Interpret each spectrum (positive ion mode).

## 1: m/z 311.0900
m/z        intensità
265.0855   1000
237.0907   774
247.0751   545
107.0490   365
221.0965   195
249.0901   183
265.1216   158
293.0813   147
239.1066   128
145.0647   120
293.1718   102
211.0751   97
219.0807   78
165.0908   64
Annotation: The ion is C18H15O5+. This scan alone may not settle the call. (p = 0.94). Retention time: 3.8 min.
Peak formulas, by exact mass: 107.0490 C7H7O+; 145.0647 C10H9O+; 211.0751 C14H11O2+; 219.0807 C16H11O+ (C2H4O4 lost); 221.0965 C16H13O+ (C2H2O4 lost); 237.0907 C16H13O2+ (C2H2O3 lost); 239.1066 C16H15O2+ (C2O3 lost); 247.0751 C17H11O2+ (CH2O2 + H2O lost); 249.0901 C17H13O2+ (CH2O3 lost); 265.0855 C17H13O3+ (CH2O2 lost); 293.0813 C18H13O4+ (H2O lost)

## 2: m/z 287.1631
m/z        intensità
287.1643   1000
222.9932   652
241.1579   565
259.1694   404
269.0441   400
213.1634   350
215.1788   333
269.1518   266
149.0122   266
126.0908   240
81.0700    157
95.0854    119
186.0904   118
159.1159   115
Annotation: The ion is C18H23O3+. (p = 0.96). Retention time: 3.8 min.
Peak formulas, by exact mass: 81.0700 C6H9+; 95.0854 C7H11+; 159.1159 C12H15+; 213.1634 C16H21+ (C2H2O3 lost); 215.1788 C16H23+ (C2O3 lost); 241.1579 C17H21O+ (CH2O2 lost); 259.1694 C17H23O2+ (CO lost); 287.1643 C18H23O3+ precursor

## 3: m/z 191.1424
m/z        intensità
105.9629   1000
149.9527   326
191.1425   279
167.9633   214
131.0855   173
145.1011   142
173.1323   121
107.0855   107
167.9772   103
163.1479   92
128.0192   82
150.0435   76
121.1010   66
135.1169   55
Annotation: Ion formula probably C13H19O+. Much of the strong signal is not assigned to this ion. Retention time: 3.6 min.

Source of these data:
Sample origin: Gorilla gorilla
Instrument: Q Exactive
Sample: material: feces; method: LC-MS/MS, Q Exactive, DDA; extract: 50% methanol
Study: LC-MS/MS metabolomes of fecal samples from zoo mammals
